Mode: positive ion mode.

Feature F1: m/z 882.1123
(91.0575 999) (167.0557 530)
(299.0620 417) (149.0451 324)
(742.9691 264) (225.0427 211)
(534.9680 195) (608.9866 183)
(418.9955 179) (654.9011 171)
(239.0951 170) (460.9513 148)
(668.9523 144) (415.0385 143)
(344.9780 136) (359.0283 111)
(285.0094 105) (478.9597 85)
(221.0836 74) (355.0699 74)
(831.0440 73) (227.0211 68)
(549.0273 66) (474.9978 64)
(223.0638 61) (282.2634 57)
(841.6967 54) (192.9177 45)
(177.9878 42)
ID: Reads as siloxane background ion. Elutes at 12.8 min.

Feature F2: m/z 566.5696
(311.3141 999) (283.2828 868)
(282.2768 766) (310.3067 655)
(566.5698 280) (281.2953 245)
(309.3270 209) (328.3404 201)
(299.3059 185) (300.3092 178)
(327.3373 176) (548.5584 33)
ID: The ion is C36H73N2O2+. What was isolated is the M+1 isotope of that ion. Elutes at 12.3 min.

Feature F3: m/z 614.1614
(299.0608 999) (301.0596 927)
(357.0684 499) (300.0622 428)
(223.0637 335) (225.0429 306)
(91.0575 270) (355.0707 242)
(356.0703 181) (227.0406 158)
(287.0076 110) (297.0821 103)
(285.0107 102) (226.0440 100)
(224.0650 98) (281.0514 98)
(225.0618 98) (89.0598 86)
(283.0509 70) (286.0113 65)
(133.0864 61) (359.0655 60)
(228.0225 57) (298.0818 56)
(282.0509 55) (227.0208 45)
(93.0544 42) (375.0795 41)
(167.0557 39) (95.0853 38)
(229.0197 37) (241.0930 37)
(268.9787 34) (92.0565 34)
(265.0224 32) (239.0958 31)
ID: Reads as siloxane background ion. Elutes at 12.5 min.

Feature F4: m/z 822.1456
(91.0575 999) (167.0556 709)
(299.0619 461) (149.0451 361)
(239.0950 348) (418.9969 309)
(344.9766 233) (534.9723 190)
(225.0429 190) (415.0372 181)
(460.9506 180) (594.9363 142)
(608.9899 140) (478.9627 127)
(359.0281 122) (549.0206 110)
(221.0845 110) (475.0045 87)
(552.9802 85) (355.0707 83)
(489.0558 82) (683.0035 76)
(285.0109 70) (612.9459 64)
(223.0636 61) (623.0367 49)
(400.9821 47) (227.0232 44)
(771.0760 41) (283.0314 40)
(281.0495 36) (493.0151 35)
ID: Reads as siloxane background ion. This scan alone may not settle the call. Elutes at 12.4 min.

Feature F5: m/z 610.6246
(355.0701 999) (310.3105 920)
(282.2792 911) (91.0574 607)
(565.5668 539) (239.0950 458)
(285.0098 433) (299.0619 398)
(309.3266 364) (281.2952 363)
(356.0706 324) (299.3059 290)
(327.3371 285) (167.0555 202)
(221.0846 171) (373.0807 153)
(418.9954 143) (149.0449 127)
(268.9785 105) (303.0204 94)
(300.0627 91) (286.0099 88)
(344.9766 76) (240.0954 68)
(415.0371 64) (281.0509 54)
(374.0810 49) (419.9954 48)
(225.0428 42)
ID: Reads as siloxane background ion. Elutes at 12.5 min.

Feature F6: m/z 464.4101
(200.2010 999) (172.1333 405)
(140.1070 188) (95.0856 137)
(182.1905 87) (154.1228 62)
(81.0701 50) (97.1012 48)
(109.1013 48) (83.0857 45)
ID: Tentative composition C29H54NO3+. Elutes at 12.6 min.
Assigned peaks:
- m/z 81.0701 C6H9+
- m/z 83.0857 C6H11+
- m/z 95.0856 C7H11+
- m/z 97.1012 C7H13+
- m/z 109.1013 C8H13+
- m/z 140.1070 C8H14NO+
- m/z 154.1228 C9H16NO+
- m/z 172.1333 C9H18NO2+
- m/z 182.1905 C12H24N+
- m/z 200.2010 C12H26NO+

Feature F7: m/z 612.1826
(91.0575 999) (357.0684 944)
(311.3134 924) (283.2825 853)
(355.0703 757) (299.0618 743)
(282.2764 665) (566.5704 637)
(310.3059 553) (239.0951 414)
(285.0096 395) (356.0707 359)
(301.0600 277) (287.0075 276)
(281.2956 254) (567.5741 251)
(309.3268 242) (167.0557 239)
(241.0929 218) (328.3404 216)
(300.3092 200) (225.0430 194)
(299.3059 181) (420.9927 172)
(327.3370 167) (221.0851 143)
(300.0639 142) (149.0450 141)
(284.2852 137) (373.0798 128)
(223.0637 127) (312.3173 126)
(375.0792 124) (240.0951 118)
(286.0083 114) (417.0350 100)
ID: Reads as siloxane background ion. This scan alone may not settle the call. Elutes at 12.7 min.

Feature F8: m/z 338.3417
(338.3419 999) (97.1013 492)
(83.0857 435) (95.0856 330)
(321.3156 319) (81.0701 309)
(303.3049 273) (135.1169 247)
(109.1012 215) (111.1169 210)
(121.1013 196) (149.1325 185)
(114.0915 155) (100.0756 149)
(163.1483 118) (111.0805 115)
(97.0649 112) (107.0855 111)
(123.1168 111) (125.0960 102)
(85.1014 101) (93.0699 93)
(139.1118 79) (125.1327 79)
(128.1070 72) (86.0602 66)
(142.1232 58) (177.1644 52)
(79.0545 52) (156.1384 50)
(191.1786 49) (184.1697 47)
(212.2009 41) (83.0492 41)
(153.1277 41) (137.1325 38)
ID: Ion C22H44NO+, likely [M+H]+ of C22H43NO; structure open. Elutes at 12.5 min.
Assigned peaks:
- m/z 79.0545 C6H7+
- m/z 81.0701 C6H9+
- m/z 83.0492 C5H7O+
- m/z 83.0857 C6H11+
- m/z 85.1014 C6H13+
- m/z 86.0602 C4H8NO+
- m/z 93.0699 C7H9+
- m/z 95.0856 C7H11+
- m/z 97.0649 C6H9O+
- m/z 97.1013 C7H13+
- m/z 100.0756 C5H10NO+
- m/z 107.0855 C8H11+
- m/z 109.1012 C8H13+
- m/z 111.0805 C7H11O+
- m/z 111.1169 C8H15+
- m/z 114.0915 C6H12NO+
- m/z 121.1013 C9H13+
- m/z 123.1168 C9H15+
- m/z 125.0960 C8H13O+
- m/z 125.1327 C9H17+
- m/z 128.1070 C7H14NO+
- m/z 135.1169 C10H15+
- m/z 137.1325 C10H17+
- m/z 139.1118 C9H15O+
- m/z 142.1232 C8H16NO+
- m/z 149.1325 C11H17+
- m/z 153.1277 C10H17O+
- m/z 156.1384 C9H18NO+
- m/z 163.1483 C12H19+
- m/z 177.1644 C13H21+
- m/z 184.1697 C11H22NO+
- m/z 212.2009 C13H26NO+
- m/z 303.3049 C22H39+
- m/z 321.3156 C22H41O+
- m/z 338.3419 C22H44NO+ precursor

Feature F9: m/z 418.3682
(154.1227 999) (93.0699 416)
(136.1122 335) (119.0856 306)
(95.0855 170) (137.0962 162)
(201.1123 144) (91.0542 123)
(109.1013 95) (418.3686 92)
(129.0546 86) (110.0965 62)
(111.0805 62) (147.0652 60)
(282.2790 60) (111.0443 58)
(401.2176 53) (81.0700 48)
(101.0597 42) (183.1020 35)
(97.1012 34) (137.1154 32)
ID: Tentative composition C27H48NO2+. Elutes at 12.3 min.
Assigned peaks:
- m/z 81.0700 C6H9+
- m/z 91.0542 C7H7+
- m/z 93.0699 C7H9+
- m/z 95.0855 C7H11+
- m/z 101.0597 C5H9O2+
- m/z 109.1013 C8H13+
- m/z 110.0965 C7H12N+
- m/z 111.0443 C6H7O2+
- m/z 111.0805 C7H11O+
- m/z 119.0856 C9H11+
- m/z 136.1122 C9H14N+
- m/z 137.0962 C9H13O+
- m/z 154.1227 C9H16NO+
- m/z 282.2790 C18H36NO+
- m/z 418.3686 C27H48NO2+ precursor

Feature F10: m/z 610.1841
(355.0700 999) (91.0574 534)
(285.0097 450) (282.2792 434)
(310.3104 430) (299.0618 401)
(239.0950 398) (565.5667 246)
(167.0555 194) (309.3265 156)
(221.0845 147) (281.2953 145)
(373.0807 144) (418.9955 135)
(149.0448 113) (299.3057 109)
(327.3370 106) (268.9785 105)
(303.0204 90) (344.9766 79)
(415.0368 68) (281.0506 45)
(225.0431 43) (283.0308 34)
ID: Reads as siloxane background ion. This scan alone may not settle the call. Elutes at 12.6 min.

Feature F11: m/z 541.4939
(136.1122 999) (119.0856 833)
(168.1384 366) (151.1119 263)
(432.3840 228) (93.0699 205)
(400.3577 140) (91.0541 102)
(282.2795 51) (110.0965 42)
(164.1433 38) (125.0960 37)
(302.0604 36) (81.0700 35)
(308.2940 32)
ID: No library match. Candidate ion formulas, none certain: C32H65N2O4+ (score 0.68, explains 78%). Assuming C32H65N2O4+: assigned ions: 282.2795 C18H36NO+, 168.1384 C10H18NO+, 151.1119 C10H15O+, 136.1122 C9H14N+, 119.0856 C9H11+, 110.0965 C7H12N+, 93.0699 C7H9+, 91.0541 C7H7+. Elutes at 12.3 min.

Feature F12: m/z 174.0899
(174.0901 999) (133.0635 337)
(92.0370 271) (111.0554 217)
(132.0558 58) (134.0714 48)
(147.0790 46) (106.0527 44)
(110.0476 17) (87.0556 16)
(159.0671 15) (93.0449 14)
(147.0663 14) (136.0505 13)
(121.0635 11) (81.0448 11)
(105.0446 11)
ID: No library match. Formula: undetermined. Precursor loses HCN to 147.0790. Fragments with one fitting formula: 134.0714 C7H8N3+, 132.0558 C7H6N3+. Elutes at 12.3 min.

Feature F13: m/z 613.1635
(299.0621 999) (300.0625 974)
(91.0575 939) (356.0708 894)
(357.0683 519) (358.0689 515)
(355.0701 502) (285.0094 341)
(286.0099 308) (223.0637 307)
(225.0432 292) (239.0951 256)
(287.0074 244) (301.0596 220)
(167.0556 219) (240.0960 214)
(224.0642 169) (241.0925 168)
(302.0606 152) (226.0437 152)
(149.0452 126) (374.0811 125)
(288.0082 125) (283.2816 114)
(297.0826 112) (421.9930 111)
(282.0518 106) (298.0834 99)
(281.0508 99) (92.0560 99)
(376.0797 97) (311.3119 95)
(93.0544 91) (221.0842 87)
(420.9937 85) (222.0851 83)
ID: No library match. Formula: undetermined. Fragments with one fitting formula: 93.0544 C3H9O3+. Elutes at 12.6 min.

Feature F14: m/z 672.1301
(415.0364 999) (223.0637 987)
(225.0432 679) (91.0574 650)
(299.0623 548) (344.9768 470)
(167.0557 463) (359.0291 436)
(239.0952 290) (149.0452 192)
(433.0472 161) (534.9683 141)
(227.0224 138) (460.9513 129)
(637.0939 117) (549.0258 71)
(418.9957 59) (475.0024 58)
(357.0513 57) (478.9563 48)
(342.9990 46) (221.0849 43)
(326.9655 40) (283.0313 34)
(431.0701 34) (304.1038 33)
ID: Reads as siloxane background ion. Elutes at 12.6 min.

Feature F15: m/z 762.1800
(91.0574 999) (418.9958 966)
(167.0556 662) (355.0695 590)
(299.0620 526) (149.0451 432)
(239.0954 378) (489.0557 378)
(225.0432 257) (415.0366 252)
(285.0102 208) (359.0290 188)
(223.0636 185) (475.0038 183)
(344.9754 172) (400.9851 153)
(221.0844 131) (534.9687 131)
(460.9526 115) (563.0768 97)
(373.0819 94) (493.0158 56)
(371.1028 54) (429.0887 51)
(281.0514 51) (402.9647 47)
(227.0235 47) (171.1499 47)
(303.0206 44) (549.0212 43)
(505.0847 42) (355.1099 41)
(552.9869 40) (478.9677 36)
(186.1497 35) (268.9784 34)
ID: Reads as siloxane background ion. Elutes at 12.4 min.

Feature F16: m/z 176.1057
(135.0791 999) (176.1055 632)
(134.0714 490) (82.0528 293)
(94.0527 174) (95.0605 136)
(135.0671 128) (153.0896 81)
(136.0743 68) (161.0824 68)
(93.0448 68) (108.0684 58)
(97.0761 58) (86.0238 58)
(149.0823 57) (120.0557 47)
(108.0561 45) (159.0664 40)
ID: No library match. Formula: undetermined. Fragments with one fitting formula: 161.0824 C8H9N4+, 149.0823 C7H9N4+, 135.0671 C6H7N4+, 134.0714 C7H8N3+. Elutes at 12.3 min.

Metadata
Source given for the study: environmental samples
Acquired on: Q Exactive
Study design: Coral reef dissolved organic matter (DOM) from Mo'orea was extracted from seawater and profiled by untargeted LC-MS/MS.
Setting: coral reef, Mo'orea
Material: seawater DOM (PPL extract)
Method: Q Exactive LC-MS/MS, PPL extract
Dataset: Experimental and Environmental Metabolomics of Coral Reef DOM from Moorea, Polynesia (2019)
